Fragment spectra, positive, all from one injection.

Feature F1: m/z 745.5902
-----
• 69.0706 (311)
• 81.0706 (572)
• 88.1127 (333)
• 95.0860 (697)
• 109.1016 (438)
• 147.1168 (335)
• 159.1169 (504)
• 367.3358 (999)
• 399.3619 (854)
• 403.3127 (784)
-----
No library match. Candidate ion formulas, none certain: C41H81N2O9+ (score 0.16, explains 96%). Low-mass fragments fit 159.1169 C12H15+, 147.1168 C11H15+, 109.1016 C8H13+, 95.0860 C7H11+, 88.1127 C5H14N+, 81.0706 C6H9+, 69.0706 C5H9+. Eluted at 677 s.

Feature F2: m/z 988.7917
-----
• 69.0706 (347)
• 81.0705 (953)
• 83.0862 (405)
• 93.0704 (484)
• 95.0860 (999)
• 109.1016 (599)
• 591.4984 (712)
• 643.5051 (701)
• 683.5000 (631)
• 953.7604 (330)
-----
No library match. Formula: undetermined. Neutral losses: H2O + NH3 to 953.7604. Low-mass fragments fit 109.1016 C8H13+, 95.0860 C7H11+, 93.0704 C7H9+, 83.0862 C6H11+, 81.0705 C6H9+, 69.0706 C5H9+. Eluted at 674 s.

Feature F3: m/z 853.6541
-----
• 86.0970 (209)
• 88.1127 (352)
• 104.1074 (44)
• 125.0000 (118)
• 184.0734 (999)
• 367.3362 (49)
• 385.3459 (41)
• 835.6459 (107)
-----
Tentative composition C47H95KN2O6P+. Another ion of the same compound would help confirm this. Estimated probability 0.62. Eluted at 679 s.
Peak assignments: 86.0970 C5H12N+; 88.1127 C5H14N+; 104.1074 C5H14NO+; 367.3362 C27H43+; 835.6459 C47H93KN2O5P+ (H2O lost)

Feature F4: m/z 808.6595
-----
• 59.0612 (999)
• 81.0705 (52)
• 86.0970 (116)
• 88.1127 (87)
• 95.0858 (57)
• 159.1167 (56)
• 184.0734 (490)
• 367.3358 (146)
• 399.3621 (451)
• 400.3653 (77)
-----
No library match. Formula: undetermined. Low-mass fragments fit 95.0858 C7H11+, 88.1127 C5H14N+, 86.0970 C5H12N+, 81.0705 C6H9+, 59.0612 C2H7N2+. Eluted at 676 s.

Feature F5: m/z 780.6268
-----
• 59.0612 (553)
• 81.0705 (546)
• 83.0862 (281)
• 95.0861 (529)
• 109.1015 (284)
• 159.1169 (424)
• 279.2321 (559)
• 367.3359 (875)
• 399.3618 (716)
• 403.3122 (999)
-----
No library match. Formula: undetermined. Low-mass fragments fit 159.1169 C12H15+, 109.1015 C8H13+, 95.0861 C7H11+, 83.0862 C6H11+, 81.0705 C6H9+, 59.0612 C2H7N2+. Eluted at 677 s.

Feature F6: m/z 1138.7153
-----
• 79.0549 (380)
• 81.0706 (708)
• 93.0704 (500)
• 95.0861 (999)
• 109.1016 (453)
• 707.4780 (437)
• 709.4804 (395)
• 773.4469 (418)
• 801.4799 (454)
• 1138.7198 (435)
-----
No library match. Formula: undetermined. Low-mass fragments fit 109.1016 C8H13+, 95.0861 C7H11+, 93.0704 C7H9+, 81.0706 C6H9+, 79.0549 C6H7+. Eluted at 677 s.

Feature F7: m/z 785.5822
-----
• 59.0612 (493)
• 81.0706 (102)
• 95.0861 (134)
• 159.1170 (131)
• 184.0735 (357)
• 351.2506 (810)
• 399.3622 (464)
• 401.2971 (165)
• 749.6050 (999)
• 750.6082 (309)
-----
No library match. Formula: undetermined. Neutral losses: HCl to 749.6050. Low-mass fragments fit 159.1170 C12H15+, 95.0861 C7H11+, 81.0706 C6H9+, 59.0612 C2H7N2+. Eluted at 674 s.

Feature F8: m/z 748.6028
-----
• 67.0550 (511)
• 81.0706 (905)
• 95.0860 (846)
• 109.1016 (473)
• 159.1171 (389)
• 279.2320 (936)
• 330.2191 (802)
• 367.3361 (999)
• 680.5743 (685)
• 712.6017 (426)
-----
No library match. Candidate ion formulas, none certain: C52H78NO2+ (score 0.29, explains 93%); C45H82NO7+ (score 0.17, explains 95%). Low-mass fragments fit 159.1171 C12H15+, 109.1016 C8H13+, 95.0860 C7H11+, 81.0706 C6H9+, 67.0550 C5H7+. Eluted at 675 s.

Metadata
Source: Homo sapiens
Extract: chloroform/methanol (2:1)
Material: plasma
Data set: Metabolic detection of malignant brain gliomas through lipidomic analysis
Keywords: Malignant brain gliomas, Lipidomics
Accession: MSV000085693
